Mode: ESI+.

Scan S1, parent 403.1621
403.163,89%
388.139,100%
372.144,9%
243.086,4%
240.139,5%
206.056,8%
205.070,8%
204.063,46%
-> Likely formula C22H24N2O4 ([M+Na]+, ion C22H24N2NaO4+). Confidence 0.83. It comes off at 11.9 min.
Peak assignments: 204.063 C9H11NNaO3+; 206.056 C12H9NNaO+; 388.139 C21H21N2NaO4+•; 403.163 C22H24N2NaO4+ (precursor)

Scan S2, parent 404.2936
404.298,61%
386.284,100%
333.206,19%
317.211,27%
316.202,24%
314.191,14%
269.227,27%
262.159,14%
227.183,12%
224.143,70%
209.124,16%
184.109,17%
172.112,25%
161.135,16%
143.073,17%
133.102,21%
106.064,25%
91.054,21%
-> Mass differences fit H2O to 386.284. Ranked ion formulas (unconfirmed): C28H38NO+ (score 0.90, explains 45%). Top candidate: [M+H]+ of C28H37NO. Assuming C28H38NO+: fragment formulas: 386.284 C28H36N+, 262.159 C19H20N+, 224.143 C16H18N+, 172.112 C12H14N+, 91.054 C7H7+. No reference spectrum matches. It comes off at 11.2 min.

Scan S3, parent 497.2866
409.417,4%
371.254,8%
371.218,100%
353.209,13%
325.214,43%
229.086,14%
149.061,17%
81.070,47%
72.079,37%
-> Best ion formula, uncertain: C28H42NaO6+. Confidence 0.79. It comes off at 11.6 min.
Peak assignments: 81.070 C6H9+; 229.086 C14H13O3+; 371.218 C21H32NaO4+; 371.254 C22H36NaO3+

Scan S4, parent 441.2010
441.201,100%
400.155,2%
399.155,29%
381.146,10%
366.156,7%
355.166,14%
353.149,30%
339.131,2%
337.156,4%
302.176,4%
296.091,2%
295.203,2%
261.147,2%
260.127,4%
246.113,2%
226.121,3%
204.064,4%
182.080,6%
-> Best ion formula, uncertain: C24H29N2O6+. Confidence 0.60. It comes off at 12.5 min.
Peak assignments: 182.080 C9H12NO3+; 226.121 C15H16NO+; 260.127 C15H18NO3+; 261.147 C16H21O3+; 296.091 C17H14NO4+; 302.176 C21H22N2+•; 353.149 C20H21N2O4+; 355.166 C20H23N2O4+; 366.156 C21H22N2O4+•; 399.155 C21H23N2O6+; 441.201 C24H29N2O6+ (precursor)

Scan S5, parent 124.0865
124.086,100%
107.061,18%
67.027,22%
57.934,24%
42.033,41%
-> Likely formula C6H9N3 ([M+H]+, ion C6H10N3+). Confidence 0.79. It comes off at 11.2 min.
Peak assignments: 42.033 C2H4N+; 107.061 C6H7N2+; 124.086 C6H10N3+ (precursor)
Structure candidates for C6H9N3 [M+H]+, most likely first: benzene-1,3,5-triamine, Nc1cc(N)cc(N)c1: 34%; benzene-1,2,4-triamine, Nc1ccc(N)c(N)c1: 6%; none of these: 60%

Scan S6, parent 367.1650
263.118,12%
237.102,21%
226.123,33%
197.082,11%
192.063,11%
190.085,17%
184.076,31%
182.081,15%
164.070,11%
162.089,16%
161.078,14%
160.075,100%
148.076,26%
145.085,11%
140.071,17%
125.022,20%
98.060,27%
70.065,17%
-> Small ions: 98.060 C5H8NO+, 70.065 C4H8N+. Possible markers: 70.065 (proline immonium). No confident formula. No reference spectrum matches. It comes off at 12.5 min.

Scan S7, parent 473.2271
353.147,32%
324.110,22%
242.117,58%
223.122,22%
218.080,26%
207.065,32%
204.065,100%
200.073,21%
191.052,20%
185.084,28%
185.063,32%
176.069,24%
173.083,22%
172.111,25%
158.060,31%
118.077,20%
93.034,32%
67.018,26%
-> Composition C25H33N2O7+; not identified further. This scan alone may not settle the call. Confidence 0.93. It comes off at 12.6 min.
Peak assignments: 67.018 C4H3O+; 93.034 C6H5O+; 118.077 C9H10+•; 158.060 C10H8NO+; 172.111 C12H14N+; 173.083 C11H11NO+•; 176.069 C10H10NO2+; 204.065 C11H10NO3+; 207.065 C11H11O4+; 218.080 C12H12NO3+; 223.122 C15H15N2+; 242.117 C15H16NO2+; 324.110 C18H16N2O4+•; 353.147 C20H21N2O4+

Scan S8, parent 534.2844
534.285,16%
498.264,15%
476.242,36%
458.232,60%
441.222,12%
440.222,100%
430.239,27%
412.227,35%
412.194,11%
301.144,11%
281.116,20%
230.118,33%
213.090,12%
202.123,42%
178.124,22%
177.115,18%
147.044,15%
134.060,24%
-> Likely formula C32H39NO6 ([M+H]+, ion C32H40NO6+). Confidence 0.79. It comes off at 11.8 min.
Peak assignments: 134.060 C8H8NO+; 147.044 C9H7O2+; 202.123 C13H16NO+; 213.090 C14H13O2+; 281.116 C18H17O3+; 301.144 C18H21O4+; 412.227 C28H30NO2+; 440.222 C29H30NO3+; 458.232 C29H32NO4+; 476.242 C29H34NO5+; 498.264 C32H36NO4+; 534.285 C32H40NO6+ (precursor)
Structure candidates for C32H39NO6 [M+H]+, most likely first: C=CC(C)(C)c1ccc2c(c1)NC(=O)C1(C)C(CCC3(O)C4=CC(=O)C5OC4(CCC31C)OC5(C)C)CC2=O (in silico): 11%; C=CC(C)(C)c1ccc2c(c1)NC(=O)C1(C)C(CCC3(O)C4=CC(=O)C(C(C)(C)O)OC4=CCC31C)CC2=O (in silico): 3%; none of these: 86%

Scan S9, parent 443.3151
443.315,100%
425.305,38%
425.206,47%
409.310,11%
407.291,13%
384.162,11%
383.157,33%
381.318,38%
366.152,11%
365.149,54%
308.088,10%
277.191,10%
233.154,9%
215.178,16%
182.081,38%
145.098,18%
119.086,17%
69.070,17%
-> Best ion formula, uncertain: C28H43O4+. It comes off at 11.6 min.

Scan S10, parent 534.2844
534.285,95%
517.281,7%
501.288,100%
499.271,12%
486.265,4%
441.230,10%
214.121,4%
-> Ranked ion formulas (unconfirmed): C32H40NO6+ (score 0.83, explains 74%); C27H45NNaO6S+ (score 0.10, explains 85%). Top candidate: [M+H]+ of C32H39NO6. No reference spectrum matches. It comes off at 13.1 min.

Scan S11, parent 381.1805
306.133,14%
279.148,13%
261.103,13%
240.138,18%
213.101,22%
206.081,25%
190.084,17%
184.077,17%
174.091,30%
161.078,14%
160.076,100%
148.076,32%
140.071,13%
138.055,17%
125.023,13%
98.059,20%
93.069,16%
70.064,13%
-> Likely formula C22H24N2O4 ([M+H]+, ion C22H25N2O4+). Confidence 0.82. It comes off at 11.1 min.
Peak assignments: 70.064 C4H8N+; 93.069 C7H9+; 125.023 C6H5O3+; 138.055 C7H8NO2+; 140.071 C7H10NO2+; 148.076 C9H10NO+; 160.076 C10H10NO+; 174.091 C11H12NO+; 206.081 C11H12NO3+; 213.101 C13H13N2O+; 240.138 C16H18NO+; 279.148 C18H19N2O+

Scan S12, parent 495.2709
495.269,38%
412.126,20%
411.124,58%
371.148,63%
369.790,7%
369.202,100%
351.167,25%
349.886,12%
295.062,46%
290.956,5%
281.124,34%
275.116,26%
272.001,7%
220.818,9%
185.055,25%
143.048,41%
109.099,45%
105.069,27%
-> Best ion formula, uncertain: C28H40NaO6+. It comes off at 12.9 min.

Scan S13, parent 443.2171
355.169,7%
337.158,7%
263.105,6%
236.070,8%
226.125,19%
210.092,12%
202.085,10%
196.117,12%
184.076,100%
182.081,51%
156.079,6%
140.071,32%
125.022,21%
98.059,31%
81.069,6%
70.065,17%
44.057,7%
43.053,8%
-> Ranked ion formulas (unconfirmed): C24H31N2O6+ (score 0.54, explains 77%). Top candidate: [M+H]+ of C24H30N2O6. Assuming C24H31N2O6+: peaks explained: 263.105 C18H15O2+, 236.070 C15H10NO2+, 210.092 C14H12NO+, 202.085 C12H12NO2+, 196.117 C7H18NO5+, 184.076 C12H10NO+, 182.081 C9H12NO3+, 140.071 C7H10NO2+, 125.022 C6H5O3+, 98.059 C5H8NO+, 81.069 C6H9+, 70.065 C4H8N+. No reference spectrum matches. It comes off at 12.9 min.

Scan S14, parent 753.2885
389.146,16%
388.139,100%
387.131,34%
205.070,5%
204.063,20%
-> No confident formula. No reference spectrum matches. It comes off at 11.8 min.

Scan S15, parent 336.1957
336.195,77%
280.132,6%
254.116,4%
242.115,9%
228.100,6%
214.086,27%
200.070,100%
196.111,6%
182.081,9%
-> Tentatively CC=CC1Oc2c(-c3ccccc3)c[nH]c(=O)c2C2C(C)CCCC12 (C22H25NO2, [M+H]+). Confidence 0.58. It comes off at 10.7 min.
Peak assignments: 196.111 C14H14N+; 200.070 C12H10NO2+; 214.086 C13H12NO2+; 254.116 C16H16NO2+; 280.132 C18H18NO2+; 336.195 C22H26NO2+ (precursor)
Structure candidates for C22H25NO2 [M+H]+, most likely first: CC=CC1Oc2c(-c3ccccc3)c[nH]c(=O)c2C2C(C)CCCC12: 58%; CC1CCCC2C=CC(C)C3(C(=O)NC=C(c4ccccc4)C3=O)C12: 3%; none of these: 39%

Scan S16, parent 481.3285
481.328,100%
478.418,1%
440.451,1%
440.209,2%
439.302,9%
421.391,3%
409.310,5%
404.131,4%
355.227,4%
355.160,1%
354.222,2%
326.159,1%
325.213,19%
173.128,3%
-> Best ion formula, uncertain: C29H46NaO4+. This ion alone may not settle the call. Confidence 0.88. It comes off at 12.0 min.
Peak assignments: 325.213 C20H30NaO2+; 355.227 C23H31O3+; 409.310 C28H41O2+; 481.328 C29H46NaO4+ (precursor)

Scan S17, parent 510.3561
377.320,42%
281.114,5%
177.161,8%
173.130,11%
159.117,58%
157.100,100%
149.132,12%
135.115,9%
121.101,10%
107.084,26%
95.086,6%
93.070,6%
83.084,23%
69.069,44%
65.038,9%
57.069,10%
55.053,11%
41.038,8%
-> Best ion formula, uncertain: C32H48NO4+. Confidence 0.88. It comes off at 11.4 min.
Peak assignments: 41.038 C3H5+; 55.053 C4H7+; 57.069 C4H9+; 65.038 C5H5+; 83.084 C6H11+; 93.070 C7H9+; 95.086 C7H11+; 107.084 C8H11+; 121.101 C9H13+; 149.132 C11H17+; 157.100 C12H13+; 159.117 C12H15+; 377.320 C28H41+

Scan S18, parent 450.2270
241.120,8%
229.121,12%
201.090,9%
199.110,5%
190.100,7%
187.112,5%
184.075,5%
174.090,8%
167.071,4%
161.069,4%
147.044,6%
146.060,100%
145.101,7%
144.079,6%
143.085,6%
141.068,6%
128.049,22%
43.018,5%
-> Best ion formula, uncertain: C27H32NO5+. Confidence 0.61. It comes off at 11.8 min.
Peak assignments: 43.018 C2H3O+; 128.049 C9H6N+; 143.085 C11H11+; 144.079 C10H10N+; 145.101 C11H13+; 146.060 C9H8NO+; 147.044 C9H7O2+; 184.075 C12H10NO+; 187.112 C13H15O+; 201.090 C13H13O2+; 229.121 C15H17O2+

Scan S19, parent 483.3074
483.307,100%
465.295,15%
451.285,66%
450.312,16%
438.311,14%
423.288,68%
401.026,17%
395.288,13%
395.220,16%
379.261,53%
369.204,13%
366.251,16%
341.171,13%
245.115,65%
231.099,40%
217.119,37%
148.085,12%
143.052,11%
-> Mass differences fit H2O to 465.295, C2H4O2 to 423.288. No confident formula. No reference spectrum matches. It comes off at 11.7 min.

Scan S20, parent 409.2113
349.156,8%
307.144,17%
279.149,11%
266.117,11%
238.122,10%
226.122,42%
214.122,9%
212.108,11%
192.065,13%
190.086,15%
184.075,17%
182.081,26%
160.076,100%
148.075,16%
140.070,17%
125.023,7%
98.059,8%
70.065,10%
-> Likely formula C24H28N2O4 ([M+H]+, ion C24H29N2O4+). Confidence 0.87. It comes off at 12.5 min.
Peak assignments: 70.065 C4H8N+; 98.059 C5H8NO+; 125.023 C6H5O3+; 140.070 C7H10NO2+; 148.075 C9H10NO+; 160.076 C10H10NO+; 182.081 C9H12NO3+; 184.075 C12H10NO+; 190.086 C11H12NO2+; 192.065 C10H10NO3+; 214.122 C14H16NO+; 226.122 C15H16NO+; 238.122 C16H16NO+; 266.117 C17H16NO2+; 279.149 C18H19N2O+; 307.144 C19H19N2O2+

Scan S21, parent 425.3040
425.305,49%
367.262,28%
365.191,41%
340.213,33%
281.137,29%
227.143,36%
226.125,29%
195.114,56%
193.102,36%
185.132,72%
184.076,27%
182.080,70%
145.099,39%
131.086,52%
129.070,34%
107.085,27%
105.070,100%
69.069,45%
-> Composition C28H41O3+; not identified further. It comes off at 12.3 min.

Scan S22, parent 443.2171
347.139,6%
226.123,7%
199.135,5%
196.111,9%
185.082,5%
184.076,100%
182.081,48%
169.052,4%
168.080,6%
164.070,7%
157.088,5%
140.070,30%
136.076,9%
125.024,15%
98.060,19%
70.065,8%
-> Ranked ion formulas (unconfirmed): C24H31N2O6+ (score 0.70, explains 97%). Top candidate: [M+H]+ of C24H30N2O6. Assuming C24H31N2O6+: main product ions: 347.139 C21H19N2O3+, 226.123 C15H16NO+, 196.111 C14H14N+, 184.076 C12H10NO+, 182.081 C9H12NO3+, 168.080 C12H10N+, 164.070 C9H10NO2+, 140.070 C7H10NO2+, 136.076 C8H10NO+, 125.024 C6H5O3+, 98.060 C5H8NO+, 70.065 C4H8N+. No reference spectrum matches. It comes off at 12.4 min.

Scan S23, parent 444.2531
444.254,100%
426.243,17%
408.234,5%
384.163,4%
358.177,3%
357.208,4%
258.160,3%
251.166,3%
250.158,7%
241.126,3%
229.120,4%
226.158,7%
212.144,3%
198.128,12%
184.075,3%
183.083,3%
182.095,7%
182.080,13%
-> Mass differences fit H2O to 426.243. No confident formula. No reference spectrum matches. It comes off at 13.1 min.

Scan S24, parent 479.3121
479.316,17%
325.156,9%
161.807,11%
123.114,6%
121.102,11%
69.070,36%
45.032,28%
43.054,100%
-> Best ion formula, uncertain: C29H44NaO4+. This ion alone may not settle the call. Confidence 0.50. It comes off at 11.8 min.
Peak assignments: 43.054 C3H7+; 69.070 C5H9+; 121.102 C9H13+; 479.316 C29H44NaO4+ (precursor)

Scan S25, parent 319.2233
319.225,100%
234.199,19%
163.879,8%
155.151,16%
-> Composition C18H32NaO3+; not identified further. This ion alone may not settle the call. It comes off at 11.6 min.

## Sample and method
Organism or sample type: Aspergillus section Flavi
Acquired on: Agilent Quadrupole Time-of-Flight LC/MS
Material: agar culture plugs
Medium: Czapek yeast agar (CYA)
Time: 7 days
Extract: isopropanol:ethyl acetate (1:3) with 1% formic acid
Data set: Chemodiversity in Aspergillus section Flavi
